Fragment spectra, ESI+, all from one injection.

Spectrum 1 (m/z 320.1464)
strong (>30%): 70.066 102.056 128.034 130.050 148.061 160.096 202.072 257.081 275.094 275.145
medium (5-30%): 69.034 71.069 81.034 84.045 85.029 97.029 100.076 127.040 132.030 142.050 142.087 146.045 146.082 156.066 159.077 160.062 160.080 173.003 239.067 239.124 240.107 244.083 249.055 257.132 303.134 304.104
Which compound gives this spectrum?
Ion C12H22N3O7+, likely [M+H]+ of C12H21N3O7; structure open. A better scan would help confirm this. Elutes at 2.1 min.
Assigned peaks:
  m/z 69.034 C4H5O+
  m/z 70.066 C4H8N+
  m/z 81.034 C5H5O+
  m/z 84.045 C4H6NO+
  m/z 85.029 C4H5O2+
  m/z 97.029 C5H5O2+
  m/z 100.076 C5H10NO+
  m/z 102.056 C4H8NO2+
  m/z 127.040 C6H7O3+
  m/z 128.034 C5H6NO3+
  m/z 130.050 C5H8NO3+
  m/z 132.030 C4H6NO4+
  m/z 142.050 C6H8NO3+
  m/z 142.087 C7H12NO2+
  m/z 146.045 C5H8NO4+
  m/z 146.082 C6H12NO3+
  m/z 148.061 C5H10NO4+
  m/z 156.066 C7H10NO3+
  m/z 159.077 C6H11N2O3+
  m/z 160.062 C6H10NO4+
  m/z 202.072 C8H12NO5+
  m/z 239.067 C10H11N2O5+ (C2H11NO2 lost)
  m/z 239.124 C8H19N2O6+ (C4H3NO lost)
  m/z 244.083 C10H14NO6+ (C2H8N2O lost)

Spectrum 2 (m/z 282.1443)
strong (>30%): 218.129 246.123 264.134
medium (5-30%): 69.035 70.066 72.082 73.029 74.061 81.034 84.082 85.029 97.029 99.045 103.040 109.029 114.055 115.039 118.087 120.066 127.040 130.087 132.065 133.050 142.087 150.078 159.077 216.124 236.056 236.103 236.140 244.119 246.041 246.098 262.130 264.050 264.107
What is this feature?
Best ion formula, uncertain: C13H20N3O4+. The call may need more than this one scan. Elutes at 2.2 min.
Assigned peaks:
  m/z 69.035 C4H5O+
  m/z 70.066 C4H8N+
  m/z 72.082 C4H10N+
  m/z 73.029 C3H5O2+
  m/z 74.061 C3H8NO+
  m/z 81.034 C5H5O+
  m/z 84.082 C5H10N+
  m/z 85.029 C4H5O2+
  m/z 97.029 C5H5O2+
  m/z 99.045 C5H7O2+
  m/z 103.040 C4H7O3+
  m/z 109.029 C6H5O2+
  m/z 114.055 C5H8NO2+
  m/z 115.039 C5H7O3+
  m/z 118.087 C5H12NO2+
  m/z 120.066 C4H10NO3+
  m/z 127.040 C6H7O3+
  m/z 130.087 C6H12NO2+
  m/z 132.065 C5H10NO3+
  m/z 133.050 C5H9O4+
  m/z 142.087 C7H12NO2+
  m/z 150.078 C5H12NO4+
  m/z 159.077 C6H11N2O3+
  m/z 216.124 C10H18NO4+ (C3H2N2 lost)
  m/z 218.129 C12H16N3O+ (CH2O2 + H2O lost)
  m/z 236.140 C12H18N3O2+ (CH2O2 lost)
  m/z 264.134 C13H18N3O3+ (H2O lost)

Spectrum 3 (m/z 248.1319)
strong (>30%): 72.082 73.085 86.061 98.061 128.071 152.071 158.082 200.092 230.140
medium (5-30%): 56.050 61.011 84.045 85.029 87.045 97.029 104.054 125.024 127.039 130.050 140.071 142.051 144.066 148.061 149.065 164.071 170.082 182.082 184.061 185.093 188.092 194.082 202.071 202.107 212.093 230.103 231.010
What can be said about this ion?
Small ions: 158.082 C7H12NO3+, 144.066 C6H10NO3+, 130.050 C5H8NO3+, 128.071 C6H10NO2+, 98.061 C5H8NO+, 87.045 C4H7O2+, 86.061 C4H8NO+, 85.029 C4H5O2+, 84.045 C4H6NO+, 72.082 C4H10N+, 56.050 C3H6N+. Elutes at 2.7 min.

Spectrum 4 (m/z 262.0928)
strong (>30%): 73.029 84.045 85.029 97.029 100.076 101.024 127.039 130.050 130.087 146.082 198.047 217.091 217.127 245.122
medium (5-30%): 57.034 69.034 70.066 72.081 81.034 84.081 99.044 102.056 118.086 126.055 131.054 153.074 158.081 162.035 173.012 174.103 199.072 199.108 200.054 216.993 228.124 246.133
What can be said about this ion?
Best ion formula, uncertain: C10H16NO7+. A better scan would help confirm this. Elutes at 3.0 min.
Assigned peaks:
  m/z 57.034 C3H5O+
  m/z 69.034 C4H5O+
  m/z 70.066 C4H8N+
  m/z 72.081 C4H10N+
  m/z 73.029 C3H5O2+
  m/z 81.034 C5H5O+
  m/z 84.045 C4H6NO+
  m/z 84.081 C5H10N+
  m/z 85.029 C4H5O2+
  m/z 97.029 C5H5O2+
  m/z 99.044 C5H7O2+
  m/z 100.076 C5H10NO+
  m/z 101.024 C4H5O3+
  m/z 102.056 C4H8NO2+
  m/z 118.086 C5H12NO2+
  m/z 126.055 C6H8NO2+
  m/z 127.039 C6H7O3+
  m/z 130.050 C5H8NO3+
  m/z 130.087 C6H12NO2+
  m/z 146.082 C6H12NO3+
  m/z 158.081 C7H12NO3+

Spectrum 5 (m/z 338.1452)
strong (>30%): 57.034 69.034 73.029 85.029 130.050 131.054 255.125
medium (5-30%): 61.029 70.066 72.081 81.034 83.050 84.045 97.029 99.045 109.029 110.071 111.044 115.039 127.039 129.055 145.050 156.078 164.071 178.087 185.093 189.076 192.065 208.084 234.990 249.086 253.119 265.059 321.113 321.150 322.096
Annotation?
Small ions: 156.078 C6H10N3O2+, 145.050 C6H9O4+, 130.050 C5H8NO3+, 129.055 C6H9O3+, 115.039 C5H7O3+, 111.044 C6H7O2+, 110.071 C5H8N3+, 109.029 C6H5O2+, 99.045 C5H7O2+, 97.029 C5H5O2+, 85.029 C4H5O2+, 84.045 C4H6NO+, 83.050 C5H7O+, 81.034 C5H5O+, 73.029 C3H5O2+, 72.081 C4H10N+, 70.066 C4H8N+, 69.034 C4H5O+, 61.029 C2H5O2+. Commonly read as 84.045 (glutamate or glutamine fragment), 70.066 (proline immonium), though other structures fit. Elutes at 3.1 min.

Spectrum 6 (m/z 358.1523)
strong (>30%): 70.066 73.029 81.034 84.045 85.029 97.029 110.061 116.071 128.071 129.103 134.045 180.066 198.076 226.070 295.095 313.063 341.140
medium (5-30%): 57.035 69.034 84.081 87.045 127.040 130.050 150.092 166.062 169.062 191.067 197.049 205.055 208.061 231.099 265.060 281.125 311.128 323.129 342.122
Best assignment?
Small ions: 169.062 C7H9N2O3+, 150.092 C9H12NO+, 130.050 C5H8NO3+, 129.103 C6H13N2O+, 127.040 C6H7O3+, 116.071 C5H10NO2+, 110.061 C6H8NO+, 97.029 C5H5O2+, 87.045 C4H7O2+, 85.029 C4H5O2+, 84.081 C5H10N+, 84.045 C4H6NO+, 81.034 C5H5O+, 73.029 C3H5O2+, 70.066 C4H8N+, 69.034 C4H5O+. Commonly read as 84.081 (lysine or pipecolate immonium), 84.045 (glutamate or glutamine fragment), 70.066 (proline immonium), though other structures fit. Elutes at 3.1 min.

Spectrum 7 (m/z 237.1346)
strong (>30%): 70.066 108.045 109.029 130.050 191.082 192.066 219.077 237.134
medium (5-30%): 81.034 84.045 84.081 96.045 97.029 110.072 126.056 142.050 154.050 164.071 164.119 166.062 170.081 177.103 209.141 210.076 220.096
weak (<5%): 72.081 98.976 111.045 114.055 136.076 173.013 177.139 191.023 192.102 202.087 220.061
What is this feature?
Best ion formula, uncertain: C11H17N4O2+. Elutes at 3.5 min.
Assigned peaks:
  m/z 70.066 C4H8N+
  m/z 72.081 C4H10N+
  m/z 81.034 C5H5O+
  m/z 84.045 C4H6NO+
  m/z 84.081 C5H10N+
  m/z 96.045 C5H6NO+
  m/z 97.029 C5H5O2+
  m/z 108.045 C6H6NO+
  m/z 109.029 C6H5O2+
  m/z 110.072 C5H8N3+
  m/z 114.055 C5H8NO2+
  m/z 126.056 C6H8NO2+
  m/z 164.071 C9H10NO2+ (C2H7N3 lost)
  m/z 164.119 C9H14N3+ (C2H3NO2 lost)
  m/z 166.062 C7H8N3O2+ (C4H9N lost)
  m/z 177.103 C10H13N2O+ (CH4N2O lost)
  m/z 191.082 C10H11N2O2+ (CH6N2 lost)
  m/z 209.141 C10H17N4O+ (CO lost)
  m/z 237.134 precursor

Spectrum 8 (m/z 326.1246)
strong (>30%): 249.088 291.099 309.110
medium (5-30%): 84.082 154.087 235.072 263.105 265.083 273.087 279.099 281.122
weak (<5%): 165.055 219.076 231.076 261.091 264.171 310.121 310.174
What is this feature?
Small ions: 154.087 C8H12NO2+, 84.082 C5H10N+. Elutes at 4.5 min.

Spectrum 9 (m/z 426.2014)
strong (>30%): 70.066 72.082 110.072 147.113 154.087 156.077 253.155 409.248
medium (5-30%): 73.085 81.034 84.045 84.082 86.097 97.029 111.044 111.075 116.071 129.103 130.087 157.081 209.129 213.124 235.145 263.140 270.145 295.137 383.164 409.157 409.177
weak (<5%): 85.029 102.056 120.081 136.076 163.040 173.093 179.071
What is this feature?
Small ions: 156.077 C6H10N3O2+, 154.087 C8H12NO2+, 147.113 C6H15N2O2+, 130.087 C6H12NO2+, 129.103 C6H13N2O+, 116.071 C5H10NO2+, 111.044 C6H7O2+, 110.072 C5H8N3+, 97.029 C5H5O2+, 86.097 C5H12N+, 84.082 C5H10N+, 84.045 C4H6NO+, 81.034 C5H5O+, 72.082 C4H10N+, 70.066 C4H8N+. Commonly read as 110.072 (histidine immonium), 86.097 (leucine or isoleucine immonium), 84.082 (lysine or pipecolate immonium), though other structures fit. Elutes at 6.4 min.

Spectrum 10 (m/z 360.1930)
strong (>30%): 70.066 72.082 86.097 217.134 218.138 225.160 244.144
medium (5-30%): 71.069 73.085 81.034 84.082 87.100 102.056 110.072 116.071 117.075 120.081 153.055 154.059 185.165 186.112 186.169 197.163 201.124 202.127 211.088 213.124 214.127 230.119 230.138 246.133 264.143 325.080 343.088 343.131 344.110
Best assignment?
Best ion formula, uncertain: C19H26N3O4+. A better scan would help confirm this. Elutes at 7.3 min.
Assigned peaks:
  m/z 70.066 C4H8N+
  m/z 72.082 C4H10N+
  m/z 81.034 C5H5O+
  m/z 84.082 C5H10N+
  m/z 86.097 C5H12N+
  m/z 102.056 C4H8NO2+
  m/z 110.072 C5H8N3+
  m/z 116.071 C5H10NO2+
  m/z 120.081 C8H10N+
  m/z 153.055 C8H9O3+
  m/z 185.165 C10H21N2O+
  m/z 201.124 C9H17N2O3+
  m/z 211.088 C13H11N2O+
  m/z 213.124 C10H17N2O3+
  m/z 217.134 C13H17N2O+
  m/z 225.160 C12H21N2O2+
  m/z 230.119 C14H16NO2+
Structure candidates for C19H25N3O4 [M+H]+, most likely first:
  Pro-Phe-Pro, O=C(NC(Cc1ccccc1)C(=O)N1CCCC1C(=O)O)C1CCCN1: 0.33
  other: 0.67

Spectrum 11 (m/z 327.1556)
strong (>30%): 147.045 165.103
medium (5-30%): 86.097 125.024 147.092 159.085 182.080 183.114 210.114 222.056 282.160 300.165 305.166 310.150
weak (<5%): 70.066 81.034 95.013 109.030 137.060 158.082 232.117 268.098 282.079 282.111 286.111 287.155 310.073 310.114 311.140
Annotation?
Tentative formulas, best first: C15H23N2O6+, score 0.46. Precursor loses C6H10O5 to 165.103. Small ions: 165.103 C9H13N2O+, 147.092 C9H11N2+, 125.024 C6H5O3+, 86.097 C5H12N+. Elutes at 10.1 min.

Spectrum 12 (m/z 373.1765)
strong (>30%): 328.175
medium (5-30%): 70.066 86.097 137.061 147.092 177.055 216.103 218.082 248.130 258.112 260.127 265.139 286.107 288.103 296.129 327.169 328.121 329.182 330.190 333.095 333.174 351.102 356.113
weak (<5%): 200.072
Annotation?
Best ion formula, uncertain: C20H25N2O5+. A better scan would help confirm this. Elutes at 10.4 min.

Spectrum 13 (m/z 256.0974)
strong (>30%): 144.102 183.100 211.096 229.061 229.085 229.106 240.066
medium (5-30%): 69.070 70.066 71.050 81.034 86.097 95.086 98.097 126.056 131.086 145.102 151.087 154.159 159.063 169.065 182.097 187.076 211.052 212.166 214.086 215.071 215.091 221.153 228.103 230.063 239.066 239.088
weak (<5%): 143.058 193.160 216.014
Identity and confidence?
Best ion formula, uncertain: C15H14NO3+. A better scan would help confirm this. Some main peaks are unassigned, so the spectrum may be mixed. Elutes at 10.5 min.

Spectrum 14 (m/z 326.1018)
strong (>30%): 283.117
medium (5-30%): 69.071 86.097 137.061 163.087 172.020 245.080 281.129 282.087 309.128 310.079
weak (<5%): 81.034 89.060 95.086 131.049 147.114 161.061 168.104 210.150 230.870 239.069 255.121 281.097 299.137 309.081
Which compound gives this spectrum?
Small ions: 137.061 C8H9O2+, 86.097 C5H12N+, 69.071 C5H9+. Elutes at 11.0 min.

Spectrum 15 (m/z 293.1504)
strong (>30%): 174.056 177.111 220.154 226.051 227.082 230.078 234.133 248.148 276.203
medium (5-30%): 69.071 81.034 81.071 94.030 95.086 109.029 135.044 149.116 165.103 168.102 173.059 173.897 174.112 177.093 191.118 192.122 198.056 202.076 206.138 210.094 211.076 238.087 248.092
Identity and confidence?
The ion is C15H21N2O4+. A better scan would help confirm this. Elutes at 11.4 min.

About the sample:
Source given for the study: cereal vinegar sediment (food)
Instrument: Q Exactive HF-X
Extract: 80% methanol
Material: cereal vinegar sediment
Method: positive mode, HSS T3, Q Exactive HF-X
Dataset: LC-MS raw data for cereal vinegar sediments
Keywords: cereal vinegar sediment, LC-MS
